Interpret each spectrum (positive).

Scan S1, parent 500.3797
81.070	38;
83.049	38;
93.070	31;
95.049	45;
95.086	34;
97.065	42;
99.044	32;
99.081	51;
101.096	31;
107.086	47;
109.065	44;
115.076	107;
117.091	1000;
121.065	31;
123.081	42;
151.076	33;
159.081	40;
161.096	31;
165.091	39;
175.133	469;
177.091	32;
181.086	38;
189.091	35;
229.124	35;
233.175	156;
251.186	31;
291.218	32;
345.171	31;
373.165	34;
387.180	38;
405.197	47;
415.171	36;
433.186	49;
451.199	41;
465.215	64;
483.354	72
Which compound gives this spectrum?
Likely PPG (8), CC(O)COC(C)COC(C)COC(C)COC(C)COC(C)COC(C)COC(C)CO or a close isomer (C24H50O9, [M+NH4]+). Likely class: Organooxygen compounds. Observed at 7.6 min.
Annotated peaks: 483.354: C24H51O9+ loss of NH3; 233.175: C12H25O4+; 175.133: C9H19O3+; 123.081: C8H11O+; 117.091: C6H13O2+; 115.076: C6H11O2+; 109.065: C7H9O+; 107.086: C8H11+; 99.081: C6H11O+; 97.065: C6H9O+; 95.049: C6H7O+
Candidates for C24H50O9 [M+NH4]+, with the chance of each: 22% PPG (8), CC(O)COC(C)COC(C)COC(C)COC(C)COC(C)COC(C)COC(C)CO; 78% other

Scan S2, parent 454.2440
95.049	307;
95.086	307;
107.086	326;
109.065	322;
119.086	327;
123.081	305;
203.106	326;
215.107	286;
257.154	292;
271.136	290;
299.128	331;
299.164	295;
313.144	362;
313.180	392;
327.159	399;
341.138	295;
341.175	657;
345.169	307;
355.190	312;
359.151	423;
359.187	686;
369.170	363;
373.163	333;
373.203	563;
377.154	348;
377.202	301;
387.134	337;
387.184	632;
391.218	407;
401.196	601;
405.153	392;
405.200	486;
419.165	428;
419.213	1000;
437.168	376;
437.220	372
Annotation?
Ion C23H36NO8+, likely [M+NH4]+ of C23H32O8; structure open. Observed at 7.6 min.

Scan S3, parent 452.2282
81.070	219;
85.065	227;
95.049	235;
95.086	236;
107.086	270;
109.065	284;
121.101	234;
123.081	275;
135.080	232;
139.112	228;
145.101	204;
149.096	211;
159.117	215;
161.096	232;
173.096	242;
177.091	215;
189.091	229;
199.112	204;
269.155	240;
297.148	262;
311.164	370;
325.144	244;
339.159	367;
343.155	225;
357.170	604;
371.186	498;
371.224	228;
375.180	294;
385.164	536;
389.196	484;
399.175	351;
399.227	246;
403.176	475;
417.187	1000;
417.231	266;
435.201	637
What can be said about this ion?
Composition C23H34NO8+; not identified further. Observed at 7.6 min.
Annotated peaks: 435.201: C23H31O8+ loss of NH3; 403.176: C22H27O7+ loss of CH7NO; 399.227: C20H33NO7+•; 389.196: C22H29O6+ loss of CH5NO2; 385.164: C22H25O6+ loss of CH9NO2; 375.180: C21H27O6+ loss of C2H7NO2; 371.186: C22H27O5+ loss of CH7NO3; 357.170: C21H25O5+ loss of C2H9NO3; 343.155: C20H23O5+ loss of C3H11NO3; 339.159: C21H23O4+ loss of C2H11NO4; 325.144: C20H21O4+ loss of C3H13NO4; 311.164: C20H23O3+ loss of C3H11NO5; 269.155: C18H21O2+ loss of C5H13NO6; 199.112: C14H15O+; 189.091: C12H13O2+; 177.091: C11H13O2+; 173.096: C12H13O+; 161.096: C11H13O+; 159.117: C12H15+; 149.096: C10H13O+; 145.101: C11H13+; 139.112: C9H15O+; 135.080: C9H11O+; 123.081: C8H11O+; 121.101: C9H13+; 109.065: C7H9O+; 107.086: C8H11+; 95.086: C7H11+; 95.049: C6H7O+; 85.065: C5H9O+; 81.070: C6H9+

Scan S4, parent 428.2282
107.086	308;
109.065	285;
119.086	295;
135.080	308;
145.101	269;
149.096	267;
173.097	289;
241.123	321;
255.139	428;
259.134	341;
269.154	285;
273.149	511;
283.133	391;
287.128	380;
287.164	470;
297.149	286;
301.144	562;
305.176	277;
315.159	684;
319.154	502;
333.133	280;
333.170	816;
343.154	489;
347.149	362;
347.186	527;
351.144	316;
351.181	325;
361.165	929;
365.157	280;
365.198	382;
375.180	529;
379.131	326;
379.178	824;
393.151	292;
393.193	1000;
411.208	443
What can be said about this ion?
Ion C21H34NO8+, likely [M+NH4]+ of C21H30O8; structure open. Observed at 7.7 min.
Annotated peaks: 375.180: C21H27O6+ loss of 2 H2O + NH3; 361.165: C20H25O6+ loss of CH9NO2; 351.181: C19H27O6+ loss of C2H7NO2; 351.144: C18H23O7+ loss of C3H11NO; 347.186: C20H27O5+ loss of CH7NO3; 347.149: C19H23O6+ loss of C2H11NO2; 343.154: C20H23O5+ loss of CH11NO3; 333.170: C19H25O5+ loss of C2H9NO3; 319.154: C18H23O5+ loss of C3H11NO3; 315.159: C19H23O4+ loss of C2H11NO4; 305.176: C18H25O4+ loss of C3H9NO4; 301.144: C18H21O4+ loss of C3H13NO4; 297.149: C19H21O3+ loss of C2H13NO5; 287.164: C18H23O3+ loss of C3H11NO5; 283.133: C18H19O3+ loss of C3H15NO5; 269.154: C18H21O2+ loss of C3H13NO6; 173.097: C12H13O+; 149.096: C10H13O+; 145.101: C11H13+; 135.080: C9H11O+; 119.086: C9H11+; 109.065: C7H9O+; 107.086: C8H11+

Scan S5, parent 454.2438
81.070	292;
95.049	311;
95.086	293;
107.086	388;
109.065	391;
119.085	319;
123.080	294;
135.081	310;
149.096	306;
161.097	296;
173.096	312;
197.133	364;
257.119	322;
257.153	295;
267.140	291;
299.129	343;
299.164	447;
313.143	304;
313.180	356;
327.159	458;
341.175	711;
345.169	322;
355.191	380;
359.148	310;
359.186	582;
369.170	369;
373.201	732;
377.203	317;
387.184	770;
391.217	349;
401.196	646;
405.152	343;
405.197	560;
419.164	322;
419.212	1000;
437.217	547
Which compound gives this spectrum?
Ion C23H36NO8+, likely [M+NH4]+ of C23H32O8; structure open. Likely class: Prenol lipids. Observed at 7.7 min.
Annotated peaks: 437.217: C23H33O8+ loss of NH3; 401.196: C23H29O6+ loss of 2 H2O + NH3; 373.201: C22H29O5+ loss of CH7NO3; 369.170: C22H25O5+ loss of CH11NO3; 359.186: C21H27O5+ loss of C2H9NO3; 355.191: C22H27O4+ loss of CH9NO4; 345.169: C20H25O5+ loss of C3H11NO3; 341.175: C21H25O4+ loss of C2H11NO4; 327.159: C20H23O4+ loss of C3H13NO4; 313.180: C20H25O3+ loss of C3H11NO5; 257.153: C17H21O2+ loss of C6H15NO6; 197.133: C15H17+; 173.096: C12H13O+; 161.097: C11H13O+; 149.096: C10H13O+; 135.081: C9H11O+; 123.080: C8H11O+; 119.085: C9H11+; 109.065: C7H9O+; 107.086: C8H11+; 95.086: C7H11+; 95.049: C6H7O+; 81.070: C6H9+

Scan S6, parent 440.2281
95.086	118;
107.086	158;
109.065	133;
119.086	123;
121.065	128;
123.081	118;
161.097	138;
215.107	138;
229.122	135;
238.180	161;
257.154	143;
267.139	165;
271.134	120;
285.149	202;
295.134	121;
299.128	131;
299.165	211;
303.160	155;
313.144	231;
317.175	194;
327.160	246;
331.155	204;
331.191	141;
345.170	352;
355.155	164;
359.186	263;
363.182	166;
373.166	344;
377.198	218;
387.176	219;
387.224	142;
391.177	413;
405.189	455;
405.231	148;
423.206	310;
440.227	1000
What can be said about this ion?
Composition C22H34NO8+; not identified further. Observed at 7.7 min.
Annotated peaks: 440.227: C22H34NO8+ (precursor); 391.177: C21H27O7+ loss of CH7NO; 373.166: C21H25O6+ loss of CH9NO2; 359.186: C21H27O5+ loss of CH7NO3; 355.155: C21H23O5+ loss of CH11NO3; 345.170: C20H25O5+ loss of C2H9NO3; 331.191: C20H27O4+ loss of C2H7NO4; 331.155: C19H23O5+ loss of C3H11NO3; 327.160: C20H23O4+ loss of C2H11NO4; 317.175: C19H25O4+ loss of C3H9NO4; 313.144: C19H21O4+ loss of C3H13NO4; 303.160: C18H23O4+ loss of C4H11NO4; 299.165: C19H23O3+ loss of C3H11NO5; 295.134: C19H19O3+ loss of C3H15NO5; 257.154: C17H21O2+ loss of C5H13NO6; 238.180: C14H24NO2+; 229.122: C15H17O2+; 215.107: C14H15O2+; 161.097: C11H13O+; 123.081: C8H11O+; 121.065: C8H9O+; 119.086: C9H11+; 109.065: C7H9O+; 107.086: C8H11+; 95.086: C7H11+

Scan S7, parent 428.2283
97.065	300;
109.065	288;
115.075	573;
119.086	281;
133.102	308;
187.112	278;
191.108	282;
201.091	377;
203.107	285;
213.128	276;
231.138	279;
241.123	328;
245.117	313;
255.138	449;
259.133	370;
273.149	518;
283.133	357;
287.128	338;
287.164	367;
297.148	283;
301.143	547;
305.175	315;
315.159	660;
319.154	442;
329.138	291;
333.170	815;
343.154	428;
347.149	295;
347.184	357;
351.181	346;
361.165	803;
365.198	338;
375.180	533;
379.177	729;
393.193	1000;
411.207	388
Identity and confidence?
Ion C21H34NO8+, likely [M+NH4]+ of C21H30O8; structure open. Observed at 7.8 min.
Annotated peaks: 375.180: C21H27O6+ loss of 2 H2O + NH3; 361.165: C20H25O6+ loss of CH9NO2; 351.181: C19H27O6+ loss of C2H7NO2; 347.149: C19H23O6+ loss of C2H11NO2; 343.154: C20H23O5+ loss of CH11NO3; 333.170: C19H25O5+ loss of C2H9NO3; 329.138: C19H21O5+ loss of C2H13NO3; 319.154: C18H23O5+ loss of C3H11NO3; 315.159: C19H23O4+ loss of C2H11NO4; 305.175: C18H25O4+ loss of C3H9NO4; 301.143: C18H21O4+ loss of C3H13NO4; 297.148: C19H21O3+ loss of C2H13NO5; 287.164: C18H23O3+ loss of C3H11NO5; 283.133: C18H19O3+ loss of C3H15NO5; 231.138: C15H19O2+ loss of C6H15NO6; 213.128: C15H17O+; 203.107: C13H15O2+; 201.091: C13H13O2+; 191.108: C12H15O2+; 187.112: C13H15O+; 133.102: C10H13+; 119.086: C9H11+; 115.075: C6H11O2+; 109.065: C7H9O+; 97.065: C6H9O+

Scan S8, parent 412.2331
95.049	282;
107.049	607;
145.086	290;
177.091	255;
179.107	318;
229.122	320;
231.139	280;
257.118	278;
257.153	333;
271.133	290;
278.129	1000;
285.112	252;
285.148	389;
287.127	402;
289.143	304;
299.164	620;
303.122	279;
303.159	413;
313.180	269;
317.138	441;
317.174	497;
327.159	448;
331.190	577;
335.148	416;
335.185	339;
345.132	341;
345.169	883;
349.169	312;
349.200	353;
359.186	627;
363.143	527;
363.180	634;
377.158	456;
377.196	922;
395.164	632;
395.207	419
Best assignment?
Ion C21H34NO7+, likely [M+NH4]+ of C21H30O7; structure open. Observed at 7.8 min.
Annotated peaks: 395.207: C21H31O7+ loss of NH3; 377.196: C21H29O6+ loss of H2O + NH3; 363.180: C20H27O6+ loss of CH7NO; 359.186: C21H27O5+ loss of 2 H2O + NH3; 345.169: C20H25O5+ loss of CH9NO2; 335.185: C19H27O5+ loss of C2H7NO2; 331.190: C20H27O4+ loss of CH7NO3; 327.159: C20H23O4+ loss of CH11NO3; 317.174: C19H25O4+ loss of C2H9NO3; 317.138: C18H21O5+ loss of C3H13NO2; 313.180: C20H25O3+ loss of CH9NO4; 303.159: C18H23O4+ loss of C3H11NO3; 299.164: C19H23O3+ loss of C2H11NO4; 285.148: C18H21O3+ loss of C3H13NO4; 231.139: C15H19O2+ loss of C6H15NO5; 179.107: C11H15O2+; 177.091: C11H13O2+; 145.086: C7H13O3+; 107.049: C7H7O+; 95.049: C6H7O+

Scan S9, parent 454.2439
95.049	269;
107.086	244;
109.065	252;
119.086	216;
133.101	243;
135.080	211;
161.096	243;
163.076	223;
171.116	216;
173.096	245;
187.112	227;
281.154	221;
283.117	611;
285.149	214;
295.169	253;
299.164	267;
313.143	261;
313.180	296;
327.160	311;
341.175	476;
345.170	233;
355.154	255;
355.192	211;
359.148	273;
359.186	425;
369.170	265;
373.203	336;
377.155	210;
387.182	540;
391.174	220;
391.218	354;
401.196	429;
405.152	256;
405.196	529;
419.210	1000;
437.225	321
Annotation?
Ion C23H36NO8+, likely [M+NH4]+ of C23H32O8; structure open. Observed at 7.8 min.
Annotated peaks: 401.196: C23H29O6+ loss of 2 H2O + NH3; 369.170: C22H25O5+ loss of CH11NO3; 359.186: C21H27O5+ loss of C2H9NO3; 355.154: C21H23O5+ loss of C2H13NO3; 345.170: C20H25O5+ loss of C3H11NO3; 341.175: C21H25O4+ loss of C2H11NO4; 327.160: C20H23O4+ loss of C3H13NO4; 313.180: C20H25O3+ loss of C3H11NO5; 295.169: C20H23O2+ loss of C3H13NO6; 187.112: C13H15O+; 173.096: C12H13O+; 171.116: C13H15+; 163.076: C10H11O2+; 161.096: C11H13O+; 135.080: C9H11O+; 133.101: C10H13+; 119.086: C9H11+; 109.065: C7H9O+; 107.086: C8H11+; 95.049: C6H7O+

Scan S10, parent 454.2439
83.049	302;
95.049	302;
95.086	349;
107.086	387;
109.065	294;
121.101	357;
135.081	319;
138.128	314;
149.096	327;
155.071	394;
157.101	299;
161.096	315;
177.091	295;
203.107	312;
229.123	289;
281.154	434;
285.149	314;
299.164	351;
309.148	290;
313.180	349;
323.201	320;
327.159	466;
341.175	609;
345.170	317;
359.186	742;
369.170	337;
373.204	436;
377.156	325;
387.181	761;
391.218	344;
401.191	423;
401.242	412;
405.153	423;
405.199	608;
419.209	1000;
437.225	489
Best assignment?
Composition C23H36NO8+; not identified further. Likely class: Prenol lipids. Observed at 8.0 min.
Annotated peaks: 401.242: C20H35NO7+•; 387.181: C22H27O6+ loss of CH9NO2; 369.170: C22H25O5+ loss of CH11NO3; 359.186: C21H27O5+ loss of C2H9NO3; 345.170: C20H25O5+ loss of C3H11NO3; 341.175: C21H25O4+ loss of C2H11NO4; 327.159: C20H23O4+ loss of C3H13NO4; 323.201: C22H27O2+ loss of CH9NO6; 313.180: C20H25O3+ loss of C3H11NO5; 309.148: C20H21O3+ loss of C3H15NO5; 229.123: C15H17O2+; 203.107: C13H15O2+; 177.091: C11H13O2+; 161.096: C11H13O+; 157.101: C12H13+; 155.071: C8H11O3+; 149.096: C10H13O+; 135.081: C9H11O+; 121.101: C9H13+; 109.065: C7H9O+; 107.086: C8H11+; 95.086: C7H11+; 95.049: C6H7O+; 83.049: C5H7O+

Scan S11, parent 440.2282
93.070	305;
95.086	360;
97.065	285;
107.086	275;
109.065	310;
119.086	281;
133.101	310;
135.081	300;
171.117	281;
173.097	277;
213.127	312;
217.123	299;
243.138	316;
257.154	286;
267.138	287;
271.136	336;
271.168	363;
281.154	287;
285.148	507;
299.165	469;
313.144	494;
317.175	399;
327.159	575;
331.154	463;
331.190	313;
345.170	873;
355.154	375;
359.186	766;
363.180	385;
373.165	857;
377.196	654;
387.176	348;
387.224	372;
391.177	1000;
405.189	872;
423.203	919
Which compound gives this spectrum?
Ion C22H34NO8+, likely [M+NH4]+ of C22H30O8; structure open. Observed at 8.0 min.
Annotated peaks: 423.203: C22H31O8+ loss of NH3; 377.196: C21H29O6+ loss of CH5NO2; 373.165: C21H25O6+ loss of CH9NO2; 363.180: C20H27O6+ loss of C2H7NO2; 359.186: C21H27O5+ loss of CH7NO3; 355.154: C21H23O5+ loss of CH11NO3; 345.170: C20H25O5+ loss of C2H9NO3; 331.190: C20H27O4+ loss of C2H7NO4; 331.154: C19H23O5+ loss of C3H11NO3; 327.159: C20H23O4+ loss of C2H11NO4; 317.175: C19H25O4+ loss of C3H9NO4; 313.144: C19H21O4+ loss of C3H13NO4; 299.165: C19H23O3+ loss of C3H11NO5; 281.154: C19H21O2+ loss of C3H13NO6; 257.154: C17H21O2+ loss of C5H13NO6; 243.138: C16H19O2+ loss of C6H15NO6; 217.123: C14H17O2+; 213.127: C15H17O+; 173.097: C12H13O+; 171.117: C13H15+; 135.081: C9H11O+; 133.101: C10H13+; 119.086: C9H11+; 109.065: C7H9O+; 107.086: C8H11+; 97.065: C6H9O+; 95.086: C7H11+; 93.070: C7H9+

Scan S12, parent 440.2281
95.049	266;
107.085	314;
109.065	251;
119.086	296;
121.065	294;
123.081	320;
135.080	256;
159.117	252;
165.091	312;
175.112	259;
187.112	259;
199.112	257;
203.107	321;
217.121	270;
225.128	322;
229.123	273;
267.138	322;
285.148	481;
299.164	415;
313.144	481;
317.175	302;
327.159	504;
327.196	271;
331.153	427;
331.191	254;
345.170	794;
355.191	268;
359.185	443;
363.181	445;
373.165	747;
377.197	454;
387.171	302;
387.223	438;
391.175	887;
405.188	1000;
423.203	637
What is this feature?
Ion C22H34NO8+, likely [M+NH4]+ of C22H30O8; structure open. Observed at 8.1 min.
Annotated peaks: 423.203: C22H31O8+ loss of NH3; 391.175: C21H27O7+ loss of CH7NO; 377.197: C21H29O6+ loss of CH5NO2; 373.165: C21H25O6+ loss of CH9NO2; 363.181: C20H27O6+ loss of C2H7NO2; 359.185: C21H27O5+ loss of CH7NO3; 345.170: C20H25O5+ loss of C2H9NO3; 331.191: C20H27O4+ loss of C2H7NO4; 331.153: C19H23O5+ loss of C3H11NO3; 327.196: C21H27O3+ loss of CH7NO5; 327.159: C20H23O4+ loss of C2H11NO4; 317.175: C19H25O4+ loss of C3H9NO4; 313.144: C19H21O4+ loss of C3H13NO4; 299.164: C19H23O3+ loss of C3H11NO5; 229.123: C15H17O2+; 225.128: C16H17O+; 203.107: C13H15O2+; 199.112: C14H15O+; 187.112: C13H15O+; 175.112: C12H15O+; 165.091: C10H13O2+; 159.117: C12H15+; 135.080: C9H11O+; 123.081: C8H11O+; 121.065: C8H9O+; 119.086: C9H11+; 109.065: C7H9O+; 107.085: C8H11+; 95.049: C6H7O+

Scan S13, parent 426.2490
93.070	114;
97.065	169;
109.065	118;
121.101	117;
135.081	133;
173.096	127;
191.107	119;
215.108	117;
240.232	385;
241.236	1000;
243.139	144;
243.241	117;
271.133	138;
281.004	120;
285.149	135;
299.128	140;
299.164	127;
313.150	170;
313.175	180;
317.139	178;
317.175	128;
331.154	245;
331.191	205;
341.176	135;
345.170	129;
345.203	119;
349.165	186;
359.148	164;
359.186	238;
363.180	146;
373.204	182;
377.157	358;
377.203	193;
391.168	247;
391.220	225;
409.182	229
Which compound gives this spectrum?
Ion formula probably C22H36NO7+. Observed at 8.3 min.

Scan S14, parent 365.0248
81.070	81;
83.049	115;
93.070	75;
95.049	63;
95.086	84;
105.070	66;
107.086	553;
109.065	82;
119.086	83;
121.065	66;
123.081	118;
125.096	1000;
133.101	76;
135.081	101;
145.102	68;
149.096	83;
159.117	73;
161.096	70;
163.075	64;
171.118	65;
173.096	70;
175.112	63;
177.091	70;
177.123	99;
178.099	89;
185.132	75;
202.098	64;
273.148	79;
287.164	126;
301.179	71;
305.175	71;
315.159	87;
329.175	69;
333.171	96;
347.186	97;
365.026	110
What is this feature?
Small ions: 159.117 C12H15+, 149.096 C10H13O+, 145.102 C11H13+, 135.081 C9H11O+, 133.101 C10H13+, 125.096 C8H13O+, 123.081 C8H11O+, 121.065 C8H9O+, 119.086 C9H11+, 109.065 C7H9O+, 107.086 C8H11+, 105.070 C8H9+, 95.086 C7H11+, 95.049 C6H7O+, 93.070 C7H9+, 83.049 C5H7O+, 81.070 C6H9+. Ranked ion formulas (unconfirmed): C14H14BrN4O3+ (score 0.14, explains 70%); C17H14ClO5S+ (score 0.08, explains 70%). Observed at 8.4 min.

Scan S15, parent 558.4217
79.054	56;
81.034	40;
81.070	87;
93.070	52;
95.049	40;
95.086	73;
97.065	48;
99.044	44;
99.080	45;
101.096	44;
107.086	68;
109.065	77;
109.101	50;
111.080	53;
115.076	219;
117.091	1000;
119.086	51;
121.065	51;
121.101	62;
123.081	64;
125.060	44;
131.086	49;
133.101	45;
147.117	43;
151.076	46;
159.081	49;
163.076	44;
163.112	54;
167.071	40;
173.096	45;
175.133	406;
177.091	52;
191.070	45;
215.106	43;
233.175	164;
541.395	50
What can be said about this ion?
[M+NH4]+ of C27H56O10; best candidate, uncertain: PPG (9), CC(O)COC(C)COC(C)COC(C)COC(C)COC(C)COC(C)COC(C)COC(C)CO. Likely class: Organooxygen compounds. Observed at 8.4 min.
Annotated peaks: 541.395: C27H57O10+ loss of NH3; 233.175: C12H25O4+; 215.106: C14H15O2+; 191.070: C11H11O3+; 177.091: C11H13O2+; 175.133: C9H19O3+; 173.096: C12H13O+; 167.071: C9H11O3+; 163.112: C11H15O+; 163.076: C10H11O2+; 159.081: C11H11O+; 151.076: C9H11O2+; 147.117: C11H15+; 133.101: C10H13+; 131.086: C10H11+; 125.060: C7H9O2+; 123.081: C8H11O+; 121.101: C9H13+; 121.065: C8H9O+; 119.086: C9H11+; 117.091: C6H13O2+; 115.076: C6H11O2+; 111.080: C7H11O+; 109.101: C8H13+; 109.065: C7H9O+; 107.086: C8H11+; 101.096: C6H13O+; 99.080: C6H11O+; 99.044: C5H7O2+; 97.065: C6H9O+; 95.086: C7H11+; 93.070: C7H9+; 81.070: C6H9+; 79.054: C6H7+
Candidates for C27H56O10 [M+NH4]+, with the chance of each: 61% PPG (9), CC(O)COC(C)COC(C)COC(C)COC(C)COC(C)COC(C)COC(C)COC(C)CO; 39% other

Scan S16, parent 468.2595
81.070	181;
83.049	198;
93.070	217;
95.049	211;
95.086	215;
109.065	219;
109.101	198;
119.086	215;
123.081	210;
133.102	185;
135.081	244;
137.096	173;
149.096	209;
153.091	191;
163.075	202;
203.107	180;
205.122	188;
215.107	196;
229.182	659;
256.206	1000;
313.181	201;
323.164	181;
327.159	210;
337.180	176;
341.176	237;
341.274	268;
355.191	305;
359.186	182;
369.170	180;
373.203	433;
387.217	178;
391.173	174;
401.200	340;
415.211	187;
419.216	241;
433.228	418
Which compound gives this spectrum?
Ion formula probably C24H38NO8+. Observed at 8.6 min.
Annotated peaks: 387.217: C23H31O5+ loss of CH7NO3; 369.170: C22H25O5+ loss of C2H13NO3; 359.186: C21H27O5+ loss of C3H11NO3; 355.191: C22H27O4+ loss of C2H11NO4; 341.176: C21H25O4+ loss of C3H13NO4; 337.180: C22H25O3+ loss of C2H13NO5; 323.164: C21H23O3+ loss of C3H15NO5; 256.206: C18H26N+; 229.182: C16H23N+•; 215.107: C14H15O2+; 205.122: C13H17O2+; 203.107: C13H15O2+; 163.075: C10H11O2+; 153.091: C9H13O2+; 149.096: C10H13O+; 137.096: C9H13O+; 135.081: C9H11O+; 133.102: C10H13+; 123.081: C8H11O+; 119.086: C9H11+; 109.101: C8H13+; 109.065: C7H9O+; 95.086: C7H11+; 95.049: C6H7O+; 93.070: C7H9+; 83.049: C5H7O+; 81.070: C6H9+

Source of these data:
Source given for the study: Ocean Environmental Samples
Acquired on: Q Exactive
This injection: method: Q Exactive LC-MS
Title: 220420 PlumesBlooms EnvMetabOrbi
Keywords: Ocean
